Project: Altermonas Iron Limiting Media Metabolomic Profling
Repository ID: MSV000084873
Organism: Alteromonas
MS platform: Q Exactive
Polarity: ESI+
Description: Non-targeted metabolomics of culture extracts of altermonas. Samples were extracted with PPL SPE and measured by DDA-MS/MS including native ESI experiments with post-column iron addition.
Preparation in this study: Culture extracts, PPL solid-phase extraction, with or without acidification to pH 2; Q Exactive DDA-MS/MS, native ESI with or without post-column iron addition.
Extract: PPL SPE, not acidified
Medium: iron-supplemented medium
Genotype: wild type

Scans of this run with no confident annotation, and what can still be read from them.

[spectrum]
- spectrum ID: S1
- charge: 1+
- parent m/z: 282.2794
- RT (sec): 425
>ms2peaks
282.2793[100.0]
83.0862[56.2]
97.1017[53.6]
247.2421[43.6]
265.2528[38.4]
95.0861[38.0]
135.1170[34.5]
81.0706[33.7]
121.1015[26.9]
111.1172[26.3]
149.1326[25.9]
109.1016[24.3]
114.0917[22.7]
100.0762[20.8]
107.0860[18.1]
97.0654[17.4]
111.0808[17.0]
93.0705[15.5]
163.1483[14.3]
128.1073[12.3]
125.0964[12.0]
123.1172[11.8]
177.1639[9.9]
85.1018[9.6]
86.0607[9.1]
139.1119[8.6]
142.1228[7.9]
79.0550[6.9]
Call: Tentatively the lipid FA 18:1 amide (C18H35NO, [M+H]+). Estimated probability 0.52.
Assigned peaks: 79.0550 C6H7+; 81.0706 C6H9+; 83.0862 C6H11+ (C12H25NO lost); 85.1018 C6H13+ (C12H23NO lost); 86.0607 C4H8NO+ (C14H28 lost); 93.0705 C7H9+ (C11H27NO lost); 95.0861 C7H11+ (C11H25NO lost); 97.0654 C6H9O+ (C12H27N lost); 97.1017 C7H13+ (C11H23NO lost); 100.0762 C5H10NO+ (C13H26 lost); 107.0860 C8H11+ (C10H25NO lost); 109.1016 C8H13+ (C10H23NO lost); 111.0808 C7H11O+ (C11H25N lost); 111.1172 C8H15+ (C10H21NO lost); 114.0917 C6H12NO+ (C12H24 lost); 121.1015 C9H13+ (C9H23NO lost); 123.1172 C9H15+ (C9H21NO lost); 125.0964 C8H13O+ (C10H23N lost); 128.1073 C7H14NO+ (C11H22 lost); 135.1170 C10H15+ (C8H21NO lost); 139.1119 C9H15O+ (C9H21N lost); 142.1228 C8H16NO+ (C10H20 lost); 149.1326 C11H17+ (C7H19NO lost); 247.2421 C18H31+ (H2O + NH3 lost); 265.2528 C18H33O+ (NH3 lost); 282.2793 C18H36NO+ (precursor)

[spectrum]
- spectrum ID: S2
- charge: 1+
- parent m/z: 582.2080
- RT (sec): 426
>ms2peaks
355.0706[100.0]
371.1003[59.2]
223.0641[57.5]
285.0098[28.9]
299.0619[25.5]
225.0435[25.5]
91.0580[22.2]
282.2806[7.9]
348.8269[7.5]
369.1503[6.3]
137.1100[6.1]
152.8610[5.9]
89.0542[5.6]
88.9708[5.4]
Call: Likely siloxane background ion. Estimated probability 0.95.

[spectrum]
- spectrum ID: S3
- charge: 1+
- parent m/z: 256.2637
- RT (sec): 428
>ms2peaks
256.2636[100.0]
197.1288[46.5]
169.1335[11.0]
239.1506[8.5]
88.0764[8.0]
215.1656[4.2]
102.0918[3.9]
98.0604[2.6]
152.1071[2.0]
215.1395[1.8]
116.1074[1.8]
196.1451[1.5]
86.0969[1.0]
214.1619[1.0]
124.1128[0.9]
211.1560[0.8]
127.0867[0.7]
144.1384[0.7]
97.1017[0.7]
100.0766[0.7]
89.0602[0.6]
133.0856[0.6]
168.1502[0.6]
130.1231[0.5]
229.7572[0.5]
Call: Tentative composition C16H34NO+.

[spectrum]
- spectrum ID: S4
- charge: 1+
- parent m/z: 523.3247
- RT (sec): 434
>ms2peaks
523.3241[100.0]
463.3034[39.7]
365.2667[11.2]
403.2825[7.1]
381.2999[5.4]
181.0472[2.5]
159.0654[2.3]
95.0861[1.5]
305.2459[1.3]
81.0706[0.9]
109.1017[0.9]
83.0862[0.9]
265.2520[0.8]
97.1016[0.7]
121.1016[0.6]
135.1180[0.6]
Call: C27H48NaO8+; most likely C27H48O8 as [M+Na]+. No structure assigned. Estimated probability 1.00.
Assigned peaks: 159.0654 C7H11O4+; 181.0472 C7H10NaO4+; 365.2667 C20H38NaO4+ (C7H10O4 lost); 463.3034 C25H44NaO6+ (C2H4O2 lost); 523.3241 C27H48NaO8+ (precursor)
Chance of each structure for C27H48O8 [M+Na]+: 2,3-diacetyloxypropyl 12-acetyloxyoctadecanoate, CCCCCCC(CCCCCCCCCCC(=O)OCC(COC(C)=O)OC(C)=O)OC(C)=O 30%; 1,3-diacetyloxypropan-2-yl 12-acetyloxyoctadecanoate, CCCCCCC(CCCCCCCCCCC(=O)OC(COC(C)=O)COC(C)=O)OC(C)=O 13%; CCCCCCCC(CCCCCCCCCC(=O)OCC(COC(C)=O)OC(C)=O)OC(C)=O 10%; 2,3-diacetyloxypropyl 10-acetyloxyoctadecanoate, CCCCCCCCC(CCCCCCCCC(=O)OCC(COC(C)=O)OC(C)=O)OC(C)=O 5%; 2,3-diacetyloxypropyl 3-acetyloxyoctadecanoate, CCCCCCCCCCCCCCCC(CC(=O)OCC(COC(C)=O)OC(C)=O)OC(C)=O 4%; other 38%

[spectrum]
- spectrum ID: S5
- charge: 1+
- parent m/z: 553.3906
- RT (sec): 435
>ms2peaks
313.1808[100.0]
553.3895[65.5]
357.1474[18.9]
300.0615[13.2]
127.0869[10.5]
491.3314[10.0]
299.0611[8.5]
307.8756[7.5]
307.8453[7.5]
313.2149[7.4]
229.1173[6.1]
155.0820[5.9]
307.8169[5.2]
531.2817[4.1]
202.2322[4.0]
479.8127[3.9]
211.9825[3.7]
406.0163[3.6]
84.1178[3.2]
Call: Tentative composition C30H58NaO5S+. Another ion of the same compound would help confirm this. Estimated probability 0.61.
Assigned peaks: 313.1808 C15H30NaO3S+; 553.3895 C30H58NaO5S+ (precursor)

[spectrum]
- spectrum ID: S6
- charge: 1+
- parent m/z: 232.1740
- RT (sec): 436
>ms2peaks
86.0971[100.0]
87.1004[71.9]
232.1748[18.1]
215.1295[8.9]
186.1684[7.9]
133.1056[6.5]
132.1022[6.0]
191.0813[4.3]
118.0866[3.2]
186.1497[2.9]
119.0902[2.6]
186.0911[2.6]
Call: Low-mass fragments fit 86.0971 C5H12N+. Often a marker: 86.0971 (leucine or isoleucine immonium); isomers are possible.

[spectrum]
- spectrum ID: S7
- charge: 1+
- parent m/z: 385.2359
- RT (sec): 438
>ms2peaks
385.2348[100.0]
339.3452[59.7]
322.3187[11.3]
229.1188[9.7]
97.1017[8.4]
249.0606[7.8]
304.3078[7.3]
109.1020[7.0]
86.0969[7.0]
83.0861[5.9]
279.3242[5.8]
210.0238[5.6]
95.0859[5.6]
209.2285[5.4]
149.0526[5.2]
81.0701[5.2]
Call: Low-mass fragments fit 109.1020 C8H13+, 97.1017 C7H13+, 95.0859 C7H11+, 86.0969 C5H12N+, 83.0861 C6H11+, 81.0701 C6H9+.

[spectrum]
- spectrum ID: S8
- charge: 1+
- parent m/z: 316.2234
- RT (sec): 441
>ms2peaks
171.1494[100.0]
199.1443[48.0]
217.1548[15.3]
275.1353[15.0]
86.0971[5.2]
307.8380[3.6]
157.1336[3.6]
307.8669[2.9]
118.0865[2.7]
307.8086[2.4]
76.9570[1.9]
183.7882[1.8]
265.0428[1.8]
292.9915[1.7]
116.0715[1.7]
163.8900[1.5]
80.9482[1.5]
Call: [M+H]+ of C15H29N3O4; a weak lead is CC(C)C(N)C(=O)NC(C(=O)NC(C(=O)O)C(C)C)C(C)C or something close to it. Estimated probability 0.51.
Assigned peaks: 86.0971 C5H12N+; 171.1494 C9H19N2O+ (C6H11NO3 lost); 199.1443 C10H19N2O2+ (C5H11NO2 lost); 217.1548 C10H21N2O3+ (C5H9NO lost)
Chance of each structure for C15H29N3O4 [M+H]+: CC(C)C(N)C(=O)NC(C(=O)NC(C(=O)O)C(C)C)C(C)C 42%; other 58%

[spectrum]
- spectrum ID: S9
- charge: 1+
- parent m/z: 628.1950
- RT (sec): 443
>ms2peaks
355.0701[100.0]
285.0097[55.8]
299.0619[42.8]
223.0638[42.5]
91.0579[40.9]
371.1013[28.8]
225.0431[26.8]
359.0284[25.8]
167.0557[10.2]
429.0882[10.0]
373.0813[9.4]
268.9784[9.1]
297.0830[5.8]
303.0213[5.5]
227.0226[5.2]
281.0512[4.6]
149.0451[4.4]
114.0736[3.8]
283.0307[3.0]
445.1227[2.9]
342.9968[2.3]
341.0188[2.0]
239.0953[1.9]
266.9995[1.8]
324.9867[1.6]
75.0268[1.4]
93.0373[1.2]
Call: Likely siloxane background ion. Estimated probability 0.95.

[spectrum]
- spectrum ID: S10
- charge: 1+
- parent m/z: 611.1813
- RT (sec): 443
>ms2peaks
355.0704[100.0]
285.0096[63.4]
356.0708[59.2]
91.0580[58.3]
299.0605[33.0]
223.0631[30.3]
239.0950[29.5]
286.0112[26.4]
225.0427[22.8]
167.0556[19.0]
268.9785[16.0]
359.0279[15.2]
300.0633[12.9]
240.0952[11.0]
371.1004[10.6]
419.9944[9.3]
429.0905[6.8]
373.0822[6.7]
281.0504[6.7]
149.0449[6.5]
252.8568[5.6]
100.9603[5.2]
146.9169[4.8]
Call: Likely siloxane background ion. Estimated probability 0.95.

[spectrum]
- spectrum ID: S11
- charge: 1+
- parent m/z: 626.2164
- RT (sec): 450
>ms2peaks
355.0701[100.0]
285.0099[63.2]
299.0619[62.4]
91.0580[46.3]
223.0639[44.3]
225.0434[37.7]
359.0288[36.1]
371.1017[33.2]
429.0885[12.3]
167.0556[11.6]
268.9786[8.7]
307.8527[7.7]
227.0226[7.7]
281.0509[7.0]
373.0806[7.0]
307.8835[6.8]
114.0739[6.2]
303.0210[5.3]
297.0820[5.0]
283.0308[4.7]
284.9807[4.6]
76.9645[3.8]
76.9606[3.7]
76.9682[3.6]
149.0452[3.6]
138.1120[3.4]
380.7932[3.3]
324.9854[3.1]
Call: Likely siloxane background ion. Estimated probability 0.95.

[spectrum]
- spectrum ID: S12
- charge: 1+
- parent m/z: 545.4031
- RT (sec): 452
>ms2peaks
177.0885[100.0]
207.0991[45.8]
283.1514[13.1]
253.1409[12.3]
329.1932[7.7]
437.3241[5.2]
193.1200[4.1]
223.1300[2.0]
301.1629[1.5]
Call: Candidate ion formulas, none certain: C28H58NaO8+ 0.17.

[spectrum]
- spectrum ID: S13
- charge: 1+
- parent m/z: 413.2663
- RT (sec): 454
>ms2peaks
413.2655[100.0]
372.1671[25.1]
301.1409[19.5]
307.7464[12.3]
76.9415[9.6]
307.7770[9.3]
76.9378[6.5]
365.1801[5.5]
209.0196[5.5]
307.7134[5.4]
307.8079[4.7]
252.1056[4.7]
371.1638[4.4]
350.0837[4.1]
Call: Ion formula C24H38NaO4+; adduct and structure open. A better scan would help confirm this.

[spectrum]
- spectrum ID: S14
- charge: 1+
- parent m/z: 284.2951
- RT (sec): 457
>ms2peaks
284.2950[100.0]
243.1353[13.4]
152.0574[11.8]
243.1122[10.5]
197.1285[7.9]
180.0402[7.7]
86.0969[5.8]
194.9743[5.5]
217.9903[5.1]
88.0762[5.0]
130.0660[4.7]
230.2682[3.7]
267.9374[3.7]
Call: Ion formula C18H38NO+; adduct and structure open.

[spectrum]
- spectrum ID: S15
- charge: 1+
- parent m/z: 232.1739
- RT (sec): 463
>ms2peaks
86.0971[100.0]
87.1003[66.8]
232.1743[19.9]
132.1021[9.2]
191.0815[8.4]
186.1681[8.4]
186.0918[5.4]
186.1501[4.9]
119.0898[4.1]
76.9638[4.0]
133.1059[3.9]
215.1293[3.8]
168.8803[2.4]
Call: Low-mass fragments fit 86.0971 C5H12N+. Often a marker: 86.0971 (leucine or isoleucine immonium); isomers are possible.

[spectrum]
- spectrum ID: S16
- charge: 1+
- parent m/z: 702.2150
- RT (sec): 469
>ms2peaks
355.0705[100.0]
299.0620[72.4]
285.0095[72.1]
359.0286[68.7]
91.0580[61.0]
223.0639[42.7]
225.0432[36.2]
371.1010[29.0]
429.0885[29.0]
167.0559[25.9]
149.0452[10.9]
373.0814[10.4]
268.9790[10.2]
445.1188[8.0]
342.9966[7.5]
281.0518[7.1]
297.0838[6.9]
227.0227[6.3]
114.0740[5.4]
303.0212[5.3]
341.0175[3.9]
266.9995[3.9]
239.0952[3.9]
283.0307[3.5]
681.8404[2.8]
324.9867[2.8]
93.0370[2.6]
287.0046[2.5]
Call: Likely siloxane background ion. Estimated probability 0.95.

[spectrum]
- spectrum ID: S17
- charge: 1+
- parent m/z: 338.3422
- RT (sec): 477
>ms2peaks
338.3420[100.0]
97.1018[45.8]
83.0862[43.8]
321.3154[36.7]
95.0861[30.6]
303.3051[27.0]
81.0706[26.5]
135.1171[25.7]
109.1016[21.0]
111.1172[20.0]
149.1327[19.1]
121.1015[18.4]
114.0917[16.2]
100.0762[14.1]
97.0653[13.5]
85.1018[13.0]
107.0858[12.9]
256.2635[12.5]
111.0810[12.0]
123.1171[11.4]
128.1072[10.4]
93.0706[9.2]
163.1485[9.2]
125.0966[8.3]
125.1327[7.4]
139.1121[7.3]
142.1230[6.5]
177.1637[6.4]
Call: C22H44NO+; most likely C22H43NO as [M+H]+. No structure assigned. Class: Fatty Acyls. Estimated probability 0.98.
Assigned peaks: 81.0706 C6H9+; 83.0862 C6H11+; 85.1018 C6H13+; 93.0706 C7H9+; 95.0861 C7H11+; 97.0653 C6H9O+; 97.1018 C7H13+; 100.0762 C5H10NO+; 107.0858 C8H11+; 109.1016 C8H13+; 111.0810 C7H11O+; 111.1172 C8H15+; 114.0917 C6H12NO+; 121.1015 C9H13+; 123.1171 C9H15+; 125.0966 C8H13O+; 125.1327 C9H17+; 128.1072 C7H14NO+; 135.1171 C10H15+; 139.1121 C9H15O+ (C13H29N lost); 142.1230 C8H16NO+ (C14H28 lost); 149.1327 C11H17+ (C11H27NO lost); 163.1485 C12H19+ (C10H25NO lost); 177.1637 C13H21+ (C9H23NO lost); 256.2635 C16H34NO+ (C6H10 lost); 303.3051 C22H39+ (H2O + NH3 lost); 321.3154 C22H41O+ (NH3 lost); 338.3420 C22H44NO+ (precursor)

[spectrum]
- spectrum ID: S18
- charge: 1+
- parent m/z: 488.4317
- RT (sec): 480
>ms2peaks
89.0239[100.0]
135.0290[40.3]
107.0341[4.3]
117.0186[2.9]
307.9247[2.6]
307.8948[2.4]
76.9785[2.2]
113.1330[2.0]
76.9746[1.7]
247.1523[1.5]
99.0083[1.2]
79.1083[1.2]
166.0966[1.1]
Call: C28H58NO5+; most likely C28H54O5 as [M+NH4]+. No structure assigned. Estimated probability 0.71.
Assigned peaks: 89.0239 C3H5O3+; 107.0341 C3H7O4+; 135.0290 C4H7O5+

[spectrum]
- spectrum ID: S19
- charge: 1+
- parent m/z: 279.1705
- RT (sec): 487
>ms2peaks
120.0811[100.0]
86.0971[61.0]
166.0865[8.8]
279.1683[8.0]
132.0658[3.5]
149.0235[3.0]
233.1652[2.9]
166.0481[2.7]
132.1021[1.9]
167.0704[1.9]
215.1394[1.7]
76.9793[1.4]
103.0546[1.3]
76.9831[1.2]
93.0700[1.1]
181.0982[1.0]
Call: [M+H]+ of C15H22N2O3; a weak lead is H-Phe-Leu-OH, CC(C)CC(NC(=O)C(N)Cc1ccccc1)C(=O)O or something close to it. Class: Carboxylic acids and derivatives. Estimated probability 0.54.
Assigned peaks: 86.0971 C5H12N+ (C10H11NO3 lost); 120.0811 C8H10N+ (C7H13NO3 lost); 166.0865 C9H12NO2+ (C6H11NO lost); 279.1683 C15H23N2O3+ (precursor)
